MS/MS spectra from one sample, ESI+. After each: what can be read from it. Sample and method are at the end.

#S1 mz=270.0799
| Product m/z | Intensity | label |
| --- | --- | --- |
| 152.084 | 100 | C9H12O2+• |
| 192.048 | 58 | C10H10NOS+ loss of C2H6O3 |
| 137.060 | 43 | C8H9O2+ |
| 117.996 | 32 | C3H4NO2S+ |
| 270.078 | 23 | C12H16NO4S+ (precursor) |
| 105.071 | 14 | C8H9+ |
| 183.048 | 13 | C9H11O2S+ loss of C3H5NO2 |
| 153.087 | 12 |  |
| 193.052 | 12 |  |
| 109.065 | 10 | C7H9O+ |
-> Likely formula C12H15NO4S ([M+H]+, ion C12H16NO4S+). Estimated probability 0.82. Retention time: 5.5 min.

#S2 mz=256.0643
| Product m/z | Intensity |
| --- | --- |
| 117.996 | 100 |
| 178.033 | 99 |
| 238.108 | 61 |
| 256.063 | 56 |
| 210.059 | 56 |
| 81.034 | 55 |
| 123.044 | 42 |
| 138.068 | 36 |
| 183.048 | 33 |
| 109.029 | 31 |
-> Mass differences fit CH2O2 to 210.059. By mass alone: 123.044 C7H7O2+, 109.029 C6H5O2+, 81.034 C5H5O+. No confident formula. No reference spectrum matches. Retention time: 5.5 min.

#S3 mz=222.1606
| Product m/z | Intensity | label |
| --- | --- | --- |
| 222.161 | 100 | C12H20N3O+ (precursor) |
| 72.045 | 79 | C3H6NO+ |
| 151.123 | 39 | C9H15N2+ loss of C3H5NO |
| 107.050 | 26 | C7H7O+ |
| 205.100 | 21 |  |
| 119.050 | 19 | C8H7O+ |
| 149.024 | 17 |  |
| 116.071 | 13 |  |
| 91.055 | 13 | C7H7+ |
| 178.123 | 12 | C11H16NO+ loss of CH4N2 |
-> Ion formula probably C12H20N3O+. Estimated probability 0.86. Retention time: 5.5 min.

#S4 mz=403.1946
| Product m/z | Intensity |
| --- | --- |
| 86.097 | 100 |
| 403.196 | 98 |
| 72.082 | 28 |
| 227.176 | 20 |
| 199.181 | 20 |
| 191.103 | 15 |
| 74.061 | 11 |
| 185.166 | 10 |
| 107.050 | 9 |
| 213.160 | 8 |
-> By mass alone: 107.050 C7H7O+, 86.097 C5H12N+, 74.061 C3H8NO+, 72.082 C4H10N+. Often a marker: 86.097 (leucine or isoleucine immonium); isomers are possible. No confident formula. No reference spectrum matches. Retention time: 5.5 min.

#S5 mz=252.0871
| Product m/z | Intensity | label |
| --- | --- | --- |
| 98.985 | 100 |  |
| 87.045 | 65 | C4H7O2+ |
| 194.081 | 44 | C10H12NO3+ loss of C2H2O2 |
| 252.087 | 38 | C12H14NO5+ (precursor) |
| 192.102 | 32 |  |
| 108.045 | 32 | C6H6NO+ |
| 146.097 | 25 | C10H12N+ |
| 123.045 | 23 | C7H7O2+ |
| 85.029 | 21 | C4H5O2+ |
| 81.034 | 21 | C5H5O+ |
-> Ion formula C12H14NO5+; adduct and structure open. Estimated probability 0.97. Retention time: 5.5 min.

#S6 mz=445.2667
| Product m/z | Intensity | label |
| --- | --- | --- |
| 72.082 | 100 | C4H10N+ |
| 86.097 | 73 | C5H12N+ |
| 147.077 | 36 | C5H11N2O3+ |
| 247.129 | 23 | C10H19N2O5+ |
| 130.050 | 21 | C5H8NO3+ |
| 171.150 | 16 | C9H19N2O+ |
| 70.066 | 14 | C4H8N+ |
| 260.161 | 13 | C11H22N3O4+ |
| 445.271 | 13 | C20H37N4O7+ (precursor) |
| 199.144 | 10 | C10H19N2O2+ |
-> Ion formula probably C20H37N4O7+. The call may need more than this one scan. Estimated probability 0.62. Retention time: 5.5 min.

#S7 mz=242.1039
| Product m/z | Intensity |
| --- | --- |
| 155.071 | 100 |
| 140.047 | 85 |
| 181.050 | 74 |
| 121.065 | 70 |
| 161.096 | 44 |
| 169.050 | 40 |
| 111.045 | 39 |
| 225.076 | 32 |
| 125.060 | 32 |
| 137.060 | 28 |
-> By mass alone: 169.050 C8H9O4+, 125.060 C7H9O2+, 121.065 C8H9O+, 111.045 C6H7O2+. No confident formula. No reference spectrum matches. Retention time: 5.6 min.

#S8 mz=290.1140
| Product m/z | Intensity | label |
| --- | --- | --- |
| 107.050 | 100 | C7H7O+ |
| 184.098 | 92 |  |
| 129.092 | 79 |  |
| 138.092 | 72 | C8H12NO+ |
| 273.124 | 68 |  |
| 127.040 | 64 | C6H7O3+ |
| 205.097 | 62 | C11H13N2O2+ loss of C3H3NO2 |
| 111.081 | 53 | C7H11O+ |
| 81.034 | 52 | C5H5O+ |
| 105.070 | 49 | C8H9+ |
-> Likely formula C14H15N3O4 ([M+H]+, ion C14H16N3O4+). A better scan would help confirm this. Estimated probability 0.91. Retention time: 5.6 min.

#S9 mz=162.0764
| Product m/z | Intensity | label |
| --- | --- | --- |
| 131.050 | 100 |  |
| 85.029 | 60 | C4H5O2+ loss of C2H7NO2 |
| 103.055 | 49 |  |
| 144.066 | 48 | C6H10NO3+ loss of H2O |
| 162.077 | 32 | C6H12NO4+ (precursor) |
| 60.045 | 25 | C2H6NO+ |
| 69.034 | 23 | C4H5O+ loss of C2H7NO3 |
| 86.024 | 19 | C3H4NO2+ loss of C3H8O2 |
| 116.071 | 18 | C5H10NO2+ loss of CH2O2 |
| 126.056 | 15 | C6H8NO2+ loss of 2 H2O |
-> Ion formula C6H12NO4+; adduct and structure open. Possibly formed in the source. Estimated probability 1.00. Retention time: 5.6 min.

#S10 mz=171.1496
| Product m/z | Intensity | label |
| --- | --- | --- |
| 171.150 | 100 | C9H19N2O+ (precursor) |
| 89.072 | 98 | C3H9N2O+ loss of C6H10 |
| 72.045 | 86 | C3H6NO+ loss of C6H13N |
| 126.055 | 54 |  |
| 126.092 | 33 | C7H12NO+ loss of C2H7N |
| 83.086 | 25 | C6H11+ loss of C3H8N2O |
| 154.086 | 25 |  |
| 84.082 | 19 | C5H10N+ loss of C4H9NO |
| 98.061 | 16 | C5H8NO+ loss of C4H11N |
| 111.045 | 12 |  |
-> Likely formula C9H18N2O ([M+H]+, ion C9H19N2O+). Estimated probability 0.84. Retention time: 5.6 min.

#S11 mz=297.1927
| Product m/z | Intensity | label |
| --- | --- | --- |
| 136.076 | 100 | C8H10NO+ |
| 252.087 | 70 |  |
| 234.077 | 53 |  |
| 216.066 | 30 |  |
| 297.193 | 26 | C14H25N4O3+ (precursor) |
| 119.050 | 25 | C8H7O+ |
| 191.118 | 20 | C11H15N2O+ |
| 198.055 | 18 |  |
| 280.082 | 16 |  |
| 173.060 | 16 |  |
-> Ion formula probably C14H25N4O3+. A better scan would help confirm this. Estimated probability 0.75. Retention time: 5.6 min.

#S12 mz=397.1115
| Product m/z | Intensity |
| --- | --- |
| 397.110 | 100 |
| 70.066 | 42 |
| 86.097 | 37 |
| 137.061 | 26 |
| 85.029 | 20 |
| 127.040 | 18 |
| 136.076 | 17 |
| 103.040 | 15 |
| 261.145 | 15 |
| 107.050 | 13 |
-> By mass alone: 137.061 C8H9O2+, 136.076 C8H10NO+, 127.040 C6H7O3+, 107.050 C7H7O+, 103.040 C4H7O3+, 86.097 C5H12N+, 85.029 C4H5O2+, 70.066 C4H8N+. Often a marker: 136.076 (tyrosine immonium), 86.097 (leucine or isoleucine immonium), 70.066 (proline immonium); isomers are possible. No confident formula. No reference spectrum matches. Retention time: 5.6 min.

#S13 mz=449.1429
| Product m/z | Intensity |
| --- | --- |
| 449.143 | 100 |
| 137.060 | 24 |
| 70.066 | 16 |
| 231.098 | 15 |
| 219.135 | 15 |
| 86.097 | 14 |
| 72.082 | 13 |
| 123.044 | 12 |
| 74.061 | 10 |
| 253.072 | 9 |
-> By mass alone: 123.044 C7H7O2+, 86.097 C5H12N+, 74.061 C3H8NO+, 72.082 C4H10N+. Often a marker: 86.097 (leucine or isoleucine immonium); isomers are possible. No confident formula. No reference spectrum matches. Retention time: 5.6 min.

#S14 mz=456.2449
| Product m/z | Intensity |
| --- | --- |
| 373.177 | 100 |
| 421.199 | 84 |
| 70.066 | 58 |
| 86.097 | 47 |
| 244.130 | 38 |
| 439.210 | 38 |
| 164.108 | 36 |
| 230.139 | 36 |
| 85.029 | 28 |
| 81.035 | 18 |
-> By mass alone: 164.108 C10H14NO+, 86.097 C5H12N+, 85.029 C4H5O2+, 70.066 C4H8N+. Often a marker: 86.097 (leucine or isoleucine immonium), 70.066 (proline immonium); isomers are possible. No confident formula. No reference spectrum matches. Retention time: 5.6 min.

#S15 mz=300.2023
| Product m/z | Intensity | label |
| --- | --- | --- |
| 70.066 | 100 |  |
| 229.155 | 38 |  |
| 89.060 | 34 | C4H9O2+ |
| 283.176 | 31 |  |
| 169.098 | 19 |  |
| 141.103 | 17 |  |
| 228.126 | 16 |  |
| 84.081 | 14 |  |
| 133.086 | 13 | C6H13O3+ |
| 121.065 | 11 | C8H9O+ |
-> Ion formula probably C12H30NO7+. This ion alone may not settle the call. Estimated probability 0.76. Retention time: 5.6 min.

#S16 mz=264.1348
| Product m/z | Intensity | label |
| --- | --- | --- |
| 132.081 | 100 | C9H10N+ |
| 178.087 | 84 | C10H12NO2+ loss of C3H6N2O |
| 123.045 | 67 | C7H7O2+ |
| 247.108 | 23 | C13H15N2O3+ loss of NH3 |
| 160.076 | 17 | C10H10NO+ |
| 124.076 | 13 | C7H10NO+ |
| 237.124 | 12 |  |
| 205.099 | 11 |  |
| 82.066 | 10 | C5H8N+ |
| 134.097 | 9 | C9H12N+ |
-> Ion formula probably C13H18N3O3+. Estimated probability 0.65. Retention time: 5.6 min.

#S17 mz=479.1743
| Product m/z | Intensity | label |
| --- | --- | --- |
| 107.050 | 100 | C7H7O+ |
| 108.053 | 44 |  |
| 121.065 | 15 | C8H9O+ |
| 156.102 | 14 |  |
| 479.174 | 11 | C18H32NaO13+ (precursor) |
| 123.045 | 10 | C7H7O2+ |
| 318.156 | 8 |  |
| 137.060 | 6 | C8H9O2+ |
| 283.081 | 6 | C11H16NaO7+ |
| 85.029 | 4 |  |
-> Likely formula C18H32O13 ([M+Na]+, ion C18H32NaO13+). This ion alone may not settle the call. Estimated probability 0.78. Retention time: 5.6 min.

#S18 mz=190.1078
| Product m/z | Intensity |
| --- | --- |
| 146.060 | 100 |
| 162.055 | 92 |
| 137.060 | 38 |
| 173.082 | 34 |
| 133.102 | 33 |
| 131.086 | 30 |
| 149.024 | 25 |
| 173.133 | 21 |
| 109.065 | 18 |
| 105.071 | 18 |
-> Likely formula C8H12O4 ([M+NH4]+, ion C8H16NO4+). Some main peaks are unassigned, so the spectrum may be mixed. Retention time: 5.6 min.

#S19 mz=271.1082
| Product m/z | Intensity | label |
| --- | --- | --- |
| 243.113 | 100 | C14H15N2O2+ loss of CO |
| 151.039 | 55 | C8H7O3+ |
| 271.112 | 33 | C15H15N2O3+ (precursor) |
| 125.060 | 27 | C7H9O2+ |
| 242.082 | 25 | C14H12NO3+ loss of CH3N |
| 107.050 | 24 | C7H7O+ |
| 73.029 | 22 | C3H5O2+ |
| 244.117 | 21 |  |
| 105.071 | 16 | C8H9+ |
| 103.055 | 16 | C8H7+ |
-> Ion formula probably C15H15N2O3+. Estimated probability 0.77. Retention time: 5.6 min.

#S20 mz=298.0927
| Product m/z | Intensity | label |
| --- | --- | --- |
| 136.076 | 100 | C8H10NO+ |
| 252.087 | 72 | C12H14NO5+ loss of CH2O2 |
| 234.077 | 58 | C12H12NO4+ loss of CH2O2 + H2O |
| 107.050 | 52 | C7H7O+ |
| 85.029 | 31 | C4H5O2+ |
| 216.066 | 31 | C12H10NO3+ loss of CH6O4 |
| 83.086 | 28 | C6H11+ |
| 101.097 | 26 |  |
| 130.939 | 23 |  |
| 119.050 | 21 | C8H7O+ |
-> [M+H]+ of C13H15NO7; a weak lead is O=C(O)CC(O)C(=O)NC(Cc1ccc(O)cc1)C(=O)O or something close to it. Estimated probability 0.51. Retention time: 5.6 min.
Ranked candidates for C13H15NO7 [M+H]+: O=C(O)CC(O)C(=O)NC(Cc1ccc(O)cc1)C(=O)O (28%) | O=C(CC(O)C(=O)O)NC(Cc1ccc(O)cc1)C(=O)O (in silico) (4%) | not listed (68%)

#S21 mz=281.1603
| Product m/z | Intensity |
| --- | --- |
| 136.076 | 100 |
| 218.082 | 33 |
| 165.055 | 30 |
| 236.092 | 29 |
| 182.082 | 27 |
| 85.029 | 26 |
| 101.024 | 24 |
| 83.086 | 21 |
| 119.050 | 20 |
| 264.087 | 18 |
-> By mass alone: 136.076 C8H10NO+, 83.086 C6H11+. Often a marker: 136.076 (tyrosine immonium); isomers are possible. No confident formula. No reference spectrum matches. Retention time: 5.6 min.

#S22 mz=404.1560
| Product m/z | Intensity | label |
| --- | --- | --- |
| 86.097 | 100 | C5H12N+ |
| 107.050 | 91 | C7H7O+ |
| 72.082 | 37 | C4H10N+ |
| 159.113 | 29 |  |
| 70.066 | 17 | C4H8N+ |
| 187.109 | 16 |  |
| 219.135 | 15 |  |
| 87.100 | 14 |  |
| 85.029 | 11 | C4H5O2+ |
| 300.192 | 11 |  |
-> Ion formula probably C17H26NO10+. This ion alone may not settle the call. Estimated probability 0.81. Retention time: 5.6 min.

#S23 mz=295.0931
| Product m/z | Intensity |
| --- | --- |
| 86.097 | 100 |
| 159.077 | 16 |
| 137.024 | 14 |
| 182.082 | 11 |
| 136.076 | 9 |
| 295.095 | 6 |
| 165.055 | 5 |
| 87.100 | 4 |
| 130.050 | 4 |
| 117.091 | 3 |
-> Ion formula probably C13H15N2O6+. A better scan would help confirm this. Retention time: 5.6 min.

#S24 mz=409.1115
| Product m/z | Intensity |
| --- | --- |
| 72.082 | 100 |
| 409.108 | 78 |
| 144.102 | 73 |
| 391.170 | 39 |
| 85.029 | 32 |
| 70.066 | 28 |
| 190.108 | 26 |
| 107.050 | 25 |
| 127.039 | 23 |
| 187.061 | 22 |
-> By mass alone: 144.102 C7H14NO2+, 127.039 C6H7O3+, 107.050 C7H7O+, 85.029 C4H5O2+, 70.066 C4H8N+. Often a marker: 70.066 (proline immonium); isomers are possible. No confident formula. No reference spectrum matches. Retention time: 5.6 min.

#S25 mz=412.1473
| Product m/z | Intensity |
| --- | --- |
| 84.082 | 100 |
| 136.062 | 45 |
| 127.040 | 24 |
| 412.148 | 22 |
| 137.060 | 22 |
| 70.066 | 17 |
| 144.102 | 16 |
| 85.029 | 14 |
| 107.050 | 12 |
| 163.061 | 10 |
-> By mass alone: 136.062 C5H6N5+, 127.040 C6H7O3+, 107.050 C7H7O+, 85.029 C4H5O2+, 84.082 C5H10N+. Often a marker: 136.062 (protonated adenine), 84.082 (lysine or pipecolate immonium); isomers are possible. Candidate ion formulas, none certain: C16H22N5O8+ (80% of fragment height). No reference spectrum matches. Retention time: 5.6 min.

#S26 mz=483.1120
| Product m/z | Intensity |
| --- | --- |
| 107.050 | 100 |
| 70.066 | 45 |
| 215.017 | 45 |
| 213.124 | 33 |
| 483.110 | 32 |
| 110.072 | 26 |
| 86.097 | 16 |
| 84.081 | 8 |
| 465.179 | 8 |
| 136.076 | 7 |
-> By mass alone: 110.072 C5H8N3+, 107.050 C7H7O+, 86.097 C5H12N+, 84.081 C5H10N+, 70.066 C4H8N+. Often a marker: 110.072 (histidine immonium), 86.097 (leucine or isoleucine immonium), 70.066 (proline immonium); isomers are possible. No confident formula. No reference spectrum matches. Retention time: 5.7 min.

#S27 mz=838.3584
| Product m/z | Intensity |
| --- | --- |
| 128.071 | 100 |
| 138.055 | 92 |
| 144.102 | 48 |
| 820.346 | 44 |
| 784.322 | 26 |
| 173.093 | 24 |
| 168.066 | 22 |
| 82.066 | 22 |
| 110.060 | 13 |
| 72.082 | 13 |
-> By mass alone: 144.102 C7H14NO2+, 138.055 C7H8NO2+, 128.071 C6H10NO2+, 110.060 C6H8NO+, 82.066 C5H8N+, 72.082 C4H10N+. No confident formula. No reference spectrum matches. Retention time: 5.7 min.

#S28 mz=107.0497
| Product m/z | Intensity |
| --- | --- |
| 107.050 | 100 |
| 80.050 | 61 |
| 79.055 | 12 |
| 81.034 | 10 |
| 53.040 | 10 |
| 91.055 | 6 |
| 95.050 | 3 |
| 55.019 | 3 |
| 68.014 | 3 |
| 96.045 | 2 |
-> Ion formula C7H7O+; adduct and structure open. Retention time: 5.7 min.

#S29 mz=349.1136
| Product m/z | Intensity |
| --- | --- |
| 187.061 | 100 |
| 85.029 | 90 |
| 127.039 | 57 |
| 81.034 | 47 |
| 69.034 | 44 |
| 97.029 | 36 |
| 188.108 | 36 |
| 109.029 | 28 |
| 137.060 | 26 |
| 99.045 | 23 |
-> Mass differences fit C6H10O5 to 187.061. By mass alone: 127.039 C6H7O3+, 109.029 C6H5O2+, 99.045 C5H7O2+, 97.029 C5H5O2+, 85.029 C4H5O2+, 81.034 C5H5O+, 69.034 C4H5O+. No confident formula. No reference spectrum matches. Retention time: 5.7 min.

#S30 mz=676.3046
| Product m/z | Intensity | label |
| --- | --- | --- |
| 138.055 | 100 | C7H8NO2+ |
| 676.305 | 79 | C28H46N5O14+ (precursor) |
| 128.071 | 79 | C6H10NO2+ |
| 320.146 | 47 |  |
| 191.103 | 44 | C7H15N2O4+ |
| 144.102 | 39 | C7H14NO2+ |
| 168.066 | 25 | C8H10NO3+ |
| 144.066 | 19 | C6H10NO3+ |
| 173.093 | 19 | C7H13N2O3+ |
| 72.082 | 17 | C4H10N+ |
-> Likely formula C28H45N5O14 ([M+H]+, ion C28H46N5O14+). Estimated probability 0.71. Retention time: 5.7 min.
Ranked candidates for C28H45N5O14 [M+H]+: CC(=O)NC1C2OCC(O2)C(O)C1OC(C)C(=O)NC(C(=O)NC(CCC(=O)NC(CCCC(N)C(=O)O)C(=O)O)C(=O)O)C(C)C (in silico) (12%) | not listed (88%)

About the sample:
Sample origin: Cyrtopodium glutiniferum
Acquired on: Q Exactive Plus
Study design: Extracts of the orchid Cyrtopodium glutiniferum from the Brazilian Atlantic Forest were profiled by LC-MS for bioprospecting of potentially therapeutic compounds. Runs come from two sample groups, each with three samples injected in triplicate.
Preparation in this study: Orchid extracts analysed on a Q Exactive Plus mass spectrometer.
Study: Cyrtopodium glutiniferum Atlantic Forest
